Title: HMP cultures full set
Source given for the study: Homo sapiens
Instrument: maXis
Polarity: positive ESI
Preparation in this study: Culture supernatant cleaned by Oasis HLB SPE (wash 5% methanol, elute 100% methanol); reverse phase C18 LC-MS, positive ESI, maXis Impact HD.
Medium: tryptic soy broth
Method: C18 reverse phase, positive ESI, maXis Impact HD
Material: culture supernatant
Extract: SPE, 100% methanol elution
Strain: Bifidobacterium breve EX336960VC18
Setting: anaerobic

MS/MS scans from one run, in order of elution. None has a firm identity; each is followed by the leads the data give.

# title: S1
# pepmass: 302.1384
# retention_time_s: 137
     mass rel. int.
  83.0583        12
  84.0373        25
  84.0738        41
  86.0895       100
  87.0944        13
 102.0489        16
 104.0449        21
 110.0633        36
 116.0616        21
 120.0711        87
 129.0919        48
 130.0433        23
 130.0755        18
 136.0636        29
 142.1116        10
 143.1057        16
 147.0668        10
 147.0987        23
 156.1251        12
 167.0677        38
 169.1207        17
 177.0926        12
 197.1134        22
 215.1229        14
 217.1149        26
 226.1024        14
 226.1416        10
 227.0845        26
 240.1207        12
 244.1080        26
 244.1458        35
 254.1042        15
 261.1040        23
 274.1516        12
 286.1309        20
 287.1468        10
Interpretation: Best ion formula, uncertain: C17H20NO4+. Much of the strong signal is not assigned to this ion.

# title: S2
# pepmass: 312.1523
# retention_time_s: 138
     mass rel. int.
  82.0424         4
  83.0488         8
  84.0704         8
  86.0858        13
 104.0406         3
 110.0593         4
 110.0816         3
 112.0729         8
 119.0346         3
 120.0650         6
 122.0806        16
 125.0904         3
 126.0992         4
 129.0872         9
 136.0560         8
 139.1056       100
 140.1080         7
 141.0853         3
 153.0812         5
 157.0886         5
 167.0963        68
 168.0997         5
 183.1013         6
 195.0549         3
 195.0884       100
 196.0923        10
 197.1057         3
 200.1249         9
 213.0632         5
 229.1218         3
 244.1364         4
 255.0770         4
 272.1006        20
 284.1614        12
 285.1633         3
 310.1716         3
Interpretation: By mass alone: 122.0806 C4H12NO3+, 120.0650 C4H10NO3+.

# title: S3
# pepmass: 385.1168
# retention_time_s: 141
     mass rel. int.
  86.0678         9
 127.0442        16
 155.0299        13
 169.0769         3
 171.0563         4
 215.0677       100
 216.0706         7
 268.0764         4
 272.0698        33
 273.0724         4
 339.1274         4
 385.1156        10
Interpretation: Tentative formulas, best first: C15H21N4O6S+ (91% of fragment height).

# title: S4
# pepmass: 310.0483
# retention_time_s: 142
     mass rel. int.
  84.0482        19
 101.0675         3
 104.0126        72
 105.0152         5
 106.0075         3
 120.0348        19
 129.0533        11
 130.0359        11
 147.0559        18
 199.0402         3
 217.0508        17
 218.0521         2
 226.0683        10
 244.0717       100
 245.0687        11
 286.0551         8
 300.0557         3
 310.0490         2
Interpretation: Tentative formulas, best first: C12H12N3O5S+ (64% of fragment height).

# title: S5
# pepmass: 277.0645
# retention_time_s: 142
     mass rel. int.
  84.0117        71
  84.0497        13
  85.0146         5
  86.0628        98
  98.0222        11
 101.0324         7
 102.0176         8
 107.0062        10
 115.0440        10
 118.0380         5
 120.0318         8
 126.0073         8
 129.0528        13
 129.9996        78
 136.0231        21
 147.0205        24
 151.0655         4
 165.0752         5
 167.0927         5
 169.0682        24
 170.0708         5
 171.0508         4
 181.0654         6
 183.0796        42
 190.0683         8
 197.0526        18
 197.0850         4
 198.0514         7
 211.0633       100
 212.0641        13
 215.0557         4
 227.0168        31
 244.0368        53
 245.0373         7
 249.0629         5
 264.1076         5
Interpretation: Probably not a sample metabolite as such: calcium adduct ion, CaC9H19NO4S+.

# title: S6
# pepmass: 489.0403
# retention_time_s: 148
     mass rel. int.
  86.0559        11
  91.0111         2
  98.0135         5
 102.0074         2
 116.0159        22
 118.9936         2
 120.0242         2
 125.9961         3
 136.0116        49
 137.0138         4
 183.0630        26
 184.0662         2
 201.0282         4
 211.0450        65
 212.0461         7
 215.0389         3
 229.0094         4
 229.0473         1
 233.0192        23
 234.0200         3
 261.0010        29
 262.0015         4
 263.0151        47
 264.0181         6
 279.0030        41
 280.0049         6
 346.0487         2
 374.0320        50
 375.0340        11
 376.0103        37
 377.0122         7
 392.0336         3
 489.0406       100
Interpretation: Tentative formulas, best first: C12H19N4O13P2+ (96% of fragment height).

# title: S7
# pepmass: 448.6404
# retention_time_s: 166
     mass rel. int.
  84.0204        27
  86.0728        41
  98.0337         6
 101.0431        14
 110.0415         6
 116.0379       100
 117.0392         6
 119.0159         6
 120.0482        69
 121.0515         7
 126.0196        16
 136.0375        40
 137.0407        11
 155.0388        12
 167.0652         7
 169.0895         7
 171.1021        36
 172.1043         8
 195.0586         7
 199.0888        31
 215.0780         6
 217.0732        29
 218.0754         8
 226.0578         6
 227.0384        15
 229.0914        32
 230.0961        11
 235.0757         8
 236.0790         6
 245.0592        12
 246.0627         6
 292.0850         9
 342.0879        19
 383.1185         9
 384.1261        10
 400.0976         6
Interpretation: By mass alone: 126.0196 C5H4NO3+, 98.0337 C3H4N3O+.
